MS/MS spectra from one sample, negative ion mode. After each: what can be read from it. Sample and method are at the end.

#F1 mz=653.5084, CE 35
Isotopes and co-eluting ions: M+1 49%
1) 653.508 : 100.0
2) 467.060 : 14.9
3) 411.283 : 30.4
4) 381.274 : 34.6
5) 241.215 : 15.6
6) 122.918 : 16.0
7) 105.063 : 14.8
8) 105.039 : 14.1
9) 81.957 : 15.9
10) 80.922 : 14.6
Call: Ion formula probably C37H69N2O7-. RT 307 s.

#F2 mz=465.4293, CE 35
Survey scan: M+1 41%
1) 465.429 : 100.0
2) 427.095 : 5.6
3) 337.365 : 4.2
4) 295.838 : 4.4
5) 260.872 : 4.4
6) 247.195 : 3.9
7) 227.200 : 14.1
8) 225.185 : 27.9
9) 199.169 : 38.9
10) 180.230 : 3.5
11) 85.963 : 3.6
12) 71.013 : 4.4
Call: C30H57O3-; most likely C30H58O3 as [M-H]-. No structure assigned. Estimated probability 0.84. RT 308 s.
Structure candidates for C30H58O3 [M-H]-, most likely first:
[(Z,12R)-12-hydroxyoctadec-9-enyl] dodecanoate, CCCCCCCCCCCC(=O)OCCCCCCCCC=CCC(O)CCCCCC: 0.12
16-hydroxyhexadecyl (Z)-tetradec-9-enoate, CCCCC=CCCCCCCCC(=O)OCCCCCCCCCCCCCCCCO: 0.04
CCCCCCCCCCCCCCCC(O)C(C=O)C(=O)CCCCCCCCCCC (in silico): 0.03
not listed: 0.81
Peaks:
465.429 = C30H57O3- (precursor)
227.200 = C14H27O2-
225.185 = C14H25O2-
199.169 = C12H23O2-
71.013 = C3H3O2-

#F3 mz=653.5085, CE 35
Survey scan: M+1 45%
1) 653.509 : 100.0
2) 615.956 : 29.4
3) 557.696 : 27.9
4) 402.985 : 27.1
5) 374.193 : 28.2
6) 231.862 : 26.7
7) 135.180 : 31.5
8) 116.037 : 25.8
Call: Composition C37H69N2O7-; not identified further. This scan alone may not settle the call. Some main peaks are unassigned, so the spectrum may be mixed. RT 310 s.

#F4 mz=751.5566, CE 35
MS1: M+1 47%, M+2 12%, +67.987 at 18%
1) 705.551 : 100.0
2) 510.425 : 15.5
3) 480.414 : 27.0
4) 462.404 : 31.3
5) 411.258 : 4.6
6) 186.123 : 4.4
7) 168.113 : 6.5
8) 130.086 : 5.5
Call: Ion formula probably C41H75N4O8-. Estimated probability 0.55. RT 311 s.
Peaks:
705.551 = C40H73N4O6- (CH2O2 lost)
480.414 = C28H54N3O3-
462.404 = C28H52N3O2-
411.258 = C20H35N4O5-
186.123 = C8H16N3O2-
168.113 = C8H14N3O-
130.086 = C6H12NO2-

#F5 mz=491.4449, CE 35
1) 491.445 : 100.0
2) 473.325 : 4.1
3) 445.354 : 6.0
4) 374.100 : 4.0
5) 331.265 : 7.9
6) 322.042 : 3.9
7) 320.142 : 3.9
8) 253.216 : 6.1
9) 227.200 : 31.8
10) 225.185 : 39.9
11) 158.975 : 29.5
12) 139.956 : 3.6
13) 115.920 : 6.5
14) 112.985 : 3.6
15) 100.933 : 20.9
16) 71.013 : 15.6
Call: Ion formula probably C32H59O3-. Estimated probability 0.64. The spectrum may be mixed. RT 312 s.
Structure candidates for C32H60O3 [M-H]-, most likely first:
CCCCC=CCCCCCCCC(=O)OCCCCCCCCC=CCC(O)CCCCCC (in silico): 0.10
14-hydroxytetradecyl (9Z,12Z)-octadeca-9,12-dienoate, CCCCCC=CCC=CCCCCCCCC(=O)OCCCCCCCCCCCCCCO: 0.08
[(Z)-tetradec-9-enoyl] octadecanoate, CCCCC=CCCCCCCCC(=O)OC(=O)CCCCCCCCCCCCCCCCC: 0.05
not listed: 0.77
Peaks:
491.445 = C32H59O3- (precursor)
253.216 = C16H29O2-
227.200 = C14H27O2-
225.185 = C14H25O2-
71.013 = C3H3O2-

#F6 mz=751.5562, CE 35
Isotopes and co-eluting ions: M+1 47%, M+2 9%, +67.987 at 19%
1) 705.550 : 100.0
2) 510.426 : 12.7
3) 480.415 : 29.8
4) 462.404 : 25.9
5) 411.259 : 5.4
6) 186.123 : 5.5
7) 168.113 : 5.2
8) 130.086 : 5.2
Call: Ion formula probably C41H75N4O8-. Estimated probability 0.55. RT 313 s.
Peaks:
705.550 = C40H73N4O6- (CH2O2 lost)
462.404 = C28H52N3O2-
411.259 = C20H35N4O5-
186.123 = C8H16N3O2-
168.113 = C8H14N3O-
130.086 = C6H12NO2-

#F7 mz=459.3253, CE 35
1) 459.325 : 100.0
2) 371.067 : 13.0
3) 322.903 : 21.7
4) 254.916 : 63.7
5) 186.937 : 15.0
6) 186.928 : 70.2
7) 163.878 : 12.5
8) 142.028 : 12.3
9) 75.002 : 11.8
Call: Ion formula probably C32H43O2-. Another ion of the same compound would help confirm this. Some main peaks are unassigned, so the spectrum may be mixed. The spectrum may be mixed. RT 314 s.

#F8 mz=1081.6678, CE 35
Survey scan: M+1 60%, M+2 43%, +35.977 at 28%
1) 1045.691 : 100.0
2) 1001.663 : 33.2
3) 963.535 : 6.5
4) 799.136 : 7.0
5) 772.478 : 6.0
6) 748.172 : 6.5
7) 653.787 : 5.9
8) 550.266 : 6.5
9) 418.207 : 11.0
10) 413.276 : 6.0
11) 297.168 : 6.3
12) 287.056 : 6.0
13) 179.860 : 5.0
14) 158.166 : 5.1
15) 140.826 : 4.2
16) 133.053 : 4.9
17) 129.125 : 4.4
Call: Losses from the precursor: HCl to 1045.691. RT 315 s.

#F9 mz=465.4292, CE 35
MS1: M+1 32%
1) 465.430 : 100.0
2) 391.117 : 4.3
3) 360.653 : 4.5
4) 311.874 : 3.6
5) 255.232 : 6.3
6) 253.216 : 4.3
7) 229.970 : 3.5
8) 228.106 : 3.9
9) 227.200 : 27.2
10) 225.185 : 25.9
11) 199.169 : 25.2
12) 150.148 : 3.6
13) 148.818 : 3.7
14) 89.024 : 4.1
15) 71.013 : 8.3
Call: C30H57O3-; most likely C30H58O3 as [M-H]-. No structure assigned. Estimated probability 0.83. RT 315 s.
Structure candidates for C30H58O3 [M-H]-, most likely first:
[(Z,12R)-12-hydroxyoctadec-9-enyl] dodecanoate, CCCCCCCCCCCC(=O)OCCCCCCCCC=CCC(O)CCCCCC: 0.12
16-hydroxyhexadecyl (Z)-tetradec-9-enoate, CCCCC=CCCCCCCCC(=O)OCCCCCCCCCCCCCCCCO: 0.04
CCCCCCCCCCCCCCCC(O)C(C=O)C(=O)CCCCCCCCCCC (in silico): 0.03
not listed: 0.81
Peaks:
465.430 = C30H57O3- (precursor)
255.232 = C16H31O2-
253.216 = C16H29O2-
227.200 = C14H27O2-
225.185 = C14H25O2-
199.169 = C12H23O2-
89.024 = C3H5O3-
71.013 = C3H3O2-

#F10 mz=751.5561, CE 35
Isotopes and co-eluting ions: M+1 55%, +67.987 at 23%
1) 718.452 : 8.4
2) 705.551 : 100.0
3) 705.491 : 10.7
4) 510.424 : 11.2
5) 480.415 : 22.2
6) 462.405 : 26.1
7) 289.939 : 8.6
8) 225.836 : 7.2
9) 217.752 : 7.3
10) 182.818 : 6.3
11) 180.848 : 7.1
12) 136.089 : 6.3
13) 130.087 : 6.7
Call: Ion formula probably C41H75N4O8-. Estimated probability 0.55. RT 317 s.
Peaks:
705.551 = C40H73N4O6- (CH2O2 lost)
510.424 = C29H56N3O4-
462.405 = C28H52N3O2-
130.087 = C6H12NO2-

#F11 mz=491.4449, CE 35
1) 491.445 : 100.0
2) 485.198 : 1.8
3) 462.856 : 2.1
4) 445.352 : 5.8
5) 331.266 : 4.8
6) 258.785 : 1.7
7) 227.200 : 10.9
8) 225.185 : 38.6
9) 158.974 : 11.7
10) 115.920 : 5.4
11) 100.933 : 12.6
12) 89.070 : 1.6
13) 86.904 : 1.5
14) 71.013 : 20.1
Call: Ion formula probably C32H59O3-. Estimated probability 0.64. The spectrum may be mixed. RT 319 s.
Structure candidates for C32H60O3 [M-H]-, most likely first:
CCCCC=CCCCCCCCC(=O)OCCCCCCCCC=CCC(O)CCCCCC (in silico): 0.10
14-hydroxytetradecyl (9Z,12Z)-octadeca-9,12-dienoate, CCCCCC=CCC=CCCCCCCCC(=O)OCCCCCCCCCCCCCCO: 0.08
[(Z)-tetradec-9-enoyl] octadecanoate, CCCCC=CCCCCCCCC(=O)OC(=O)CCCCCCCCCCCCCCCCC: 0.05
not listed: 0.77
Peaks:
491.445 = C32H59O3- (precursor)
227.200 = C14H27O2-
225.185 = C14H25O2-
71.013 = C3H3O2-

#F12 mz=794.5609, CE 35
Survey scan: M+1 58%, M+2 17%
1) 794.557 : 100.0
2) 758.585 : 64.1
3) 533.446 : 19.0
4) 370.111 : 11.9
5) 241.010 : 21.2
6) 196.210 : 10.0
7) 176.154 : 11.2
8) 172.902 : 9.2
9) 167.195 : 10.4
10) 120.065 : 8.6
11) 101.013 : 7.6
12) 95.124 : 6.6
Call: Losses from the precursor: HCl to 758.585. RT 319 s.

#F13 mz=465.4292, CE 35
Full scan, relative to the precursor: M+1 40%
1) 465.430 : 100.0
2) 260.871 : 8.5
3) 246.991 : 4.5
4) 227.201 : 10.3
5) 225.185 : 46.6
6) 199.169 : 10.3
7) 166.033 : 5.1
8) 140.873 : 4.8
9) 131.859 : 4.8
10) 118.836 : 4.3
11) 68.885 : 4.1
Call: C30H57O3-; most likely C30H58O3 as [M-H]-. No structure assigned. This scan alone may not settle the call. Estimated probability 0.92. RT 319 s.
Structure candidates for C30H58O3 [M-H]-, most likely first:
16-hydroxyhexadecyl (Z)-tetradec-9-enoate, CCCCC=CCCCCCCCC(=O)OCCCCCCCCCCCCCCCCO: 0.14
[(Z,12R)-12-hydroxyoctadec-9-enyl] dodecanoate, CCCCCCCCCCCC(=O)OCCCCCCCCC=CCC(O)CCCCCC: 0.09
tetradecanoyl hexadecanoate, CCCCCCCCCCCCCCCC(=O)OC(=O)CCCCCCCCCCCCC: 0.04
CCCCCCCCCCCCCCCC(O)C(C=O)C(=O)CCCCCCCCCCC (in silico): 0.03
not listed: 0.70
Peaks:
465.430 = C30H57O3- (precursor)
227.201 = C14H27O2-
225.185 = C14H25O2-
199.169 = C12H23O2-

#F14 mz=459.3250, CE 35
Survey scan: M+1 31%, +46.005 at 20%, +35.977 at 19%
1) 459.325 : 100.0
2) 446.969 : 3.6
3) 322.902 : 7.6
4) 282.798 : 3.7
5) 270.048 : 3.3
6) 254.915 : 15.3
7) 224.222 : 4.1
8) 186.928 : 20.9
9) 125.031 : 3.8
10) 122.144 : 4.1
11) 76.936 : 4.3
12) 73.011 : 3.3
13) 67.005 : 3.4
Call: Ion formula probably C32H43O2-. Another ion of the same compound would help confirm this. RT 321 s.

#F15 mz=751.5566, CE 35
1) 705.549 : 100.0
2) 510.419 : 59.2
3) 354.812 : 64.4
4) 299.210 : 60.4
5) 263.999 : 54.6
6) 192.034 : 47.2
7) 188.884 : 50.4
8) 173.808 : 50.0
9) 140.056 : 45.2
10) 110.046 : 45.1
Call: Ion formula probably C39H80N2O9P-. Estimated probability 0.55. RT 321 s.
Peaks:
705.549 = C38H78N2O7P- (CH2O2 lost)
140.056 = C3H10NO5-
110.046 = C2H8NO4-

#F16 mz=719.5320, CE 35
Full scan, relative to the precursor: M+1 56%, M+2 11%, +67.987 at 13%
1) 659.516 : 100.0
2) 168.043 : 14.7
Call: Ion formula probably C38H76N2O8P-. This scan alone may not settle the call. RT 321 s.

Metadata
Species: Homo sapiens
Mass spectrometer: Obitrap ID-X Tribrid
Decomposition stage: Skeletonised
Material: tibial bone
Clinical group: deceased body donor
Time: 219 days post-mortem
Method: HILIC, negative ESI, metabolomics
Title: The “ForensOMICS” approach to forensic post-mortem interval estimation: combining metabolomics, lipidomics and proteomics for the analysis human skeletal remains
